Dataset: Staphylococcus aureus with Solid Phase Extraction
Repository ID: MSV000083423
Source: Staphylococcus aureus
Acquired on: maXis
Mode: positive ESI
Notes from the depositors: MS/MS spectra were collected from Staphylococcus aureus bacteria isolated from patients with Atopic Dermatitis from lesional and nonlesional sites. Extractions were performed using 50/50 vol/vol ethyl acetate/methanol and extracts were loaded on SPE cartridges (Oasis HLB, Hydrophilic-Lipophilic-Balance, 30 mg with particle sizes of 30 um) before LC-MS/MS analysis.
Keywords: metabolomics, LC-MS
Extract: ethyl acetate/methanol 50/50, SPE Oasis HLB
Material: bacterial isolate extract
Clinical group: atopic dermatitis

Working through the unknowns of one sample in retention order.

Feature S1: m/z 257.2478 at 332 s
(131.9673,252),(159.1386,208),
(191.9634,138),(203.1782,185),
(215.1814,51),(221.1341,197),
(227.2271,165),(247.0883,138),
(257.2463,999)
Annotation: Best ion formula, uncertain: C16H33O2+. A better scan would help confirm this.

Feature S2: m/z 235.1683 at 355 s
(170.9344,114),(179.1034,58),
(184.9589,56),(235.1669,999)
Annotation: Best ion formula, uncertain: C15H23O2+. A better scan would help confirm this.

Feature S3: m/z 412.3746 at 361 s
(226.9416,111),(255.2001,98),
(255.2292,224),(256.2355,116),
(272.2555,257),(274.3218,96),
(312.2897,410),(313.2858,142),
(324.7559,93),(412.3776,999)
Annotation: Likely formula C25H49NO3 ([M+H]+, ion C25H50NO3+). Likely class: Fatty Acyls. A better scan would help confirm this. Confidence 0.86.
Peak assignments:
- 412.3776 = C25H50NO3+ precursor
- 313.2858 = C23H37+ (loss of C2H13NO3)
- 312.2897 = C19H38NO2+ (loss of C6H12O)
- 272.2555 = C16H34NO2+ (loss of C9H16O)
- 255.2292 = C16H31O2+ (loss of C9H19NO)
Chance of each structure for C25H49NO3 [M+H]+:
- 0.18 CCCCCCCCCCCCCC(=O)OCCN1C(C)(C)CC(O)CC1(C)C (in silico)
- 0.82 not listed

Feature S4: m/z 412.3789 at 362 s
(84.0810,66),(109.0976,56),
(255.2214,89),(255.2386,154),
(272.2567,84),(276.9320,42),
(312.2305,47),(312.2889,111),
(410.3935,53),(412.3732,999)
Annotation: Best ion formula, uncertain: C25H50NO3+. A better scan would help confirm this.

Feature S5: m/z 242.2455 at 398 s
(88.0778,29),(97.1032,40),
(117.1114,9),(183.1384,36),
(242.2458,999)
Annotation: The ion is C15H32NO+. A better scan would help confirm this.

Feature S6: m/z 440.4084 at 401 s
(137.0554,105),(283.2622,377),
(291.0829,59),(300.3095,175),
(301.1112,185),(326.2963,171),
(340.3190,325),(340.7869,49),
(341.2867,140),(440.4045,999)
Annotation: Likely formula C27H53NO3 ([M+H]+, ion C27H54NO3+). A better scan would help confirm this. Confidence 0.82.
Peak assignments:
- 440.4045 = C27H54NO3+ precursor
- 340.3190 = C21H42NO2+ (loss of C6H12O)
- 283.2622 = C18H35O2+ (loss of C9H19NO)
Chance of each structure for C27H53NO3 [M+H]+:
- 0.18 CCCCCCCCCCCCCCCC(=O)OCCN1C(C)(C)CC(O)CC1(C)C (in silico)
- 0.82 not listed

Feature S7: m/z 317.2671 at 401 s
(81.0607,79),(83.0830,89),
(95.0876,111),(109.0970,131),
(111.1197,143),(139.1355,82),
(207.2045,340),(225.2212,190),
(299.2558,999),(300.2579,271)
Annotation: Likely formula C18H36O4 ([M+H]+, ion C18H37O4+). A better scan would help confirm this. Confidence 0.89.
Peak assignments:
- 299.2558 = C18H35O3+ (loss of H2O)
- 225.2212 = C15H29O+ (loss of C3H8O3)

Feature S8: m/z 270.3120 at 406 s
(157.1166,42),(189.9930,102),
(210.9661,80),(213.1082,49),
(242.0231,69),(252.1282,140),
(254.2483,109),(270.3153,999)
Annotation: Best ion formula, uncertain: C18H40N+. A better scan would help confirm this.

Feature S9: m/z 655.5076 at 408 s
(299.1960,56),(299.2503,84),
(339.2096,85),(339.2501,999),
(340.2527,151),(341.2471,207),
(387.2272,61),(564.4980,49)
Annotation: Best ion formula, uncertain: C36H72NaO8+. A better scan would help confirm this. Confidence 0.73.

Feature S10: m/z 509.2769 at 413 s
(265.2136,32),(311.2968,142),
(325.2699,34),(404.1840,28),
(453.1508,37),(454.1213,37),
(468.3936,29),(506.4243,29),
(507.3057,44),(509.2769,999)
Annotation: Best ion formula, uncertain: C29H43NaO4P+. This ion alone may not settle the call.

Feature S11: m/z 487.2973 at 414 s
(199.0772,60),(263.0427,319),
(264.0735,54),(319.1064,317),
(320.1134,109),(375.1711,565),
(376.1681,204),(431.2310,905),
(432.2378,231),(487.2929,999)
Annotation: Tentatively CC(C)(C)c1cc2c(c(C(C)(C)C)c1)OP(=O)(O)Oc1c(cc(C(C)(C)C)cc1C(C)(C)C)C2 (C29H43O4P, [M+H]+). Likely class: Organic phosphoric acids and derivatives. Confidence 0.55.
Peak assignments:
- 487.2929 = C29H44O4P+ precursor
- 431.2310 = C25H36O4P+ (loss of C4H8)
- 375.1711 = C21H28O4P+ (loss of C8H16)
- 319.1064 = C17H20O4P+ (loss of C12H24)
Chance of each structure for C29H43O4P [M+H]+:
- 0.55 CC(C)(C)c1cc2c(c(C(C)(C)C)c1)OP(=O)(O)Oc1c(cc(C(C)(C)C)cc1C(C)(C)C)C2
- 0.03 COP1(=O)Oc2c(cc(C(C)(C)C)cc2C(C)(C)C)-c2cc(C(C)(C)C)cc(C(C)(C)C)c2O1
- 0.03 CC(C)(C)c1cc(C(C)(C)C)c2cc1Cc1cc(c(C(C)(C)C)cc1C(C)(C)C)OP(=O)(O)O2
- 0.39 not listed

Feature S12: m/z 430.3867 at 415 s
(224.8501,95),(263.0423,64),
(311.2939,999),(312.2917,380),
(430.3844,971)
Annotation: Best ion formula, uncertain: C25H52NO4+. Confidence 0.71.
Peak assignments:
- 430.3844 = C25H52NO4+ precursor
- 312.2917 = C19H38NO2+ (loss of C6H14O2)
- 311.2939 = C20H39O2+ (loss of C5H13NO2)

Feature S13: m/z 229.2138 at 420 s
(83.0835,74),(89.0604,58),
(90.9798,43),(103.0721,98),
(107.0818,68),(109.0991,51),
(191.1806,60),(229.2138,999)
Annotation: Likely formula C14H28O2 ([M+H]+, ion C14H29O2+).

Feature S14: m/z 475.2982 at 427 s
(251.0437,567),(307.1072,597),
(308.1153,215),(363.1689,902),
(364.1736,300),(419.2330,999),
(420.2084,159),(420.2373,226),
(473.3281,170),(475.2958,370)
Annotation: Likely formula C28H43O4P ([M+H]+, ion C28H44O4P+). Likely class: Organic phosphoric acids and derivatives. Confidence 0.87.
Peak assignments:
- 475.2958 = C28H44O4P+ precursor
- 419.2330 = C24H36O4P+ (loss of C4H8)
- 363.1689 = C20H28O4P+ (loss of C8H16)
- 307.1072 = C16H20O4P+ (loss of C12H24)
- 251.0437 = C12H12O4P+
Chance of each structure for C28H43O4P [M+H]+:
- 0.30 bis(2,4-ditert-butylphenyl) hydrogen phosphate, CC(C)(C)c1ccc(OP(=O)(O)Oc2ccc(C(C)(C)C)cc2C(C)(C)C)c(C(C)(C)C)c1
- 0.07 bis(2,6-ditert-butylphenyl) hydrogen phosphate, CC(C)(C)c1cccc(C(C)(C)C)c1OP(=O)(O)Oc1c(C(C)(C)C)cccc1C(C)(C)C
- 0.04 CC(C)(C)CC(C)(C)c1ccc(OP(=O)(O)Oc2ccc(C(C)(C)CC(C)(C)C)cc2)cc1
- 0.03 bis(3,5-ditert-butylphenyl) hydrogen phosphate, CC(C)(C)c1cc(OP(=O)(O)Oc2cc(C(C)(C)C)cc(C(C)(C)C)c2)cc(C(C)(C)C)c1
- 0.56 not listed

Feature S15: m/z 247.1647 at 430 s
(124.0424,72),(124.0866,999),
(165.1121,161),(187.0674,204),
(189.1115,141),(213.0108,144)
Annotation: Best ion formula, uncertain: C12H19N6+. A better scan would help confirm this. Confidence 0.82.
Peak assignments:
- 189.1115 = C10H13N4+ (loss of C2H6N2)
- 165.1121 = C8H13N4+ (loss of C4H6N2)
- 124.0866 = C6H10N3+ (loss of C6H9N3)

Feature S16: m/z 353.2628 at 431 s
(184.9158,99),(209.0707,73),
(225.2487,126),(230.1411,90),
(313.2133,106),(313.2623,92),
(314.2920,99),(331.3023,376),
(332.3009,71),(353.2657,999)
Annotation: Best ion formula, uncertain: C19H38NaO4+. This ion alone may not settle the call.

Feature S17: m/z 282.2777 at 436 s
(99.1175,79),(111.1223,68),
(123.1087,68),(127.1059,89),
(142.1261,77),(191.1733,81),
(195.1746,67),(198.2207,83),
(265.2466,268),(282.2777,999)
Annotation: Best ion formula, uncertain: C18H36NO+.

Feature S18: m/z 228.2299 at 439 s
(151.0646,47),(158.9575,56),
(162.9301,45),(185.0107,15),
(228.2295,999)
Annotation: Best ion formula, uncertain: C14H30NO+. A better scan would help confirm this.

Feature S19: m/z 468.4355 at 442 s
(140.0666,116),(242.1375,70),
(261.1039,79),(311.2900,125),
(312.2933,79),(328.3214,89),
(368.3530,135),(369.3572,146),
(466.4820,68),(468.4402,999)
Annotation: Best ion formula, uncertain: C29H58NO3+. A better scan would help confirm this.

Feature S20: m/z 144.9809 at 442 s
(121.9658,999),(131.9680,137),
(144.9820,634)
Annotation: Best ion formula, uncertain: C5H2N2NaS+. A better scan would help confirm this. Much of the strong signal is not assigned to this ion.

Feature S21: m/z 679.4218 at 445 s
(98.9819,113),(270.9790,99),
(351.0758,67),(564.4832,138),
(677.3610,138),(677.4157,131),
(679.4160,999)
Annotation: Best ion formula, uncertain: C39H60NaO8+. This ion alone may not settle the call.

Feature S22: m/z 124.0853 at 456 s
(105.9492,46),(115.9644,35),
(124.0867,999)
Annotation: Best ion formula, uncertain: C6H10N3+. A better scan would help confirm this.

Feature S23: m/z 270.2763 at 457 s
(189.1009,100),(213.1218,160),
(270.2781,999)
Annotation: Best ion formula, uncertain: C17H36NO+. A better scan would help confirm this.

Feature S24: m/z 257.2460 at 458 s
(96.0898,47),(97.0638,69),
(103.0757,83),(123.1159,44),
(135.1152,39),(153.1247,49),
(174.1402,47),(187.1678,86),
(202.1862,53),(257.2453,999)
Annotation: Best ion formula, uncertain: C16H33O2+.

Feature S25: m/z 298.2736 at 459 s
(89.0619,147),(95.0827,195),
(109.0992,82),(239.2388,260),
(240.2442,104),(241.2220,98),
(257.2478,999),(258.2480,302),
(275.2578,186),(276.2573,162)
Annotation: The ion is C18H36NO2+. A better scan would help confirm this. Confidence 0.91.
Peak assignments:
- 257.2478 = C16H33O2+ (loss of C2H3N)
- 239.2388 = C16H31O+ (loss of C2H5NO)
- 109.0992 = C8H13+ (loss of C10H23NO2)

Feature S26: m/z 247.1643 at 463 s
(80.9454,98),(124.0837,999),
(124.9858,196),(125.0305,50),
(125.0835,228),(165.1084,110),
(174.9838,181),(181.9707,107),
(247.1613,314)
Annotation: The ion is C12H19N6+. A better scan would help confirm this. Much of the strong signal is not assigned to this ion.

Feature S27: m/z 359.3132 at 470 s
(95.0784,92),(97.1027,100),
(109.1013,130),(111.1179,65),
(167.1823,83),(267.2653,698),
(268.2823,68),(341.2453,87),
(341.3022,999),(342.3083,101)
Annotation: A weak lead: MG 18:0, C21H42O4, [M+H]+. A better scan would help confirm this. Confidence 0.60.
Peak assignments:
- 341.3022 = C21H41O3+ (loss of H2O)
- 267.2653 = C18H35O+ (loss of C3H8O3)
- 111.1179 = C8H15+
- 109.1013 = C8H13+

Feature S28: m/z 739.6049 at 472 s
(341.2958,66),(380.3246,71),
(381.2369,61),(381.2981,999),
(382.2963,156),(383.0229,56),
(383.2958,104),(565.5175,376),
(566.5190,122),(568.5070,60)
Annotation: Best ion formula, uncertain: C42H84NaO8+. A better scan would help confirm this. Confidence 0.89.
Peak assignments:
- 383.2958 = C26H39O2+

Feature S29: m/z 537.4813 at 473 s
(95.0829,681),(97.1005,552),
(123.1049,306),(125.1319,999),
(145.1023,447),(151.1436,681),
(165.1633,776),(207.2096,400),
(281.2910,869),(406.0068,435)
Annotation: Low-mass fragments fit 125.1319 C9H17+, 97.1005 C7H13+.

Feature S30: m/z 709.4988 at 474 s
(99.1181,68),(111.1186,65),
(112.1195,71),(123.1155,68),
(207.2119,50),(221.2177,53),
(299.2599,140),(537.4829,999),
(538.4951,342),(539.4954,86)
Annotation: Likely formula C37H73O10P ([M+H]+, ion C37H74O10P+). Likely class: Glycerophospholipids. Confidence 0.77.
Peak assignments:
- 299.2599 = C18H35O3+
- 207.2119 = C15H27+
- 123.1155 = C9H15+
- 99.1181 = C7H15+
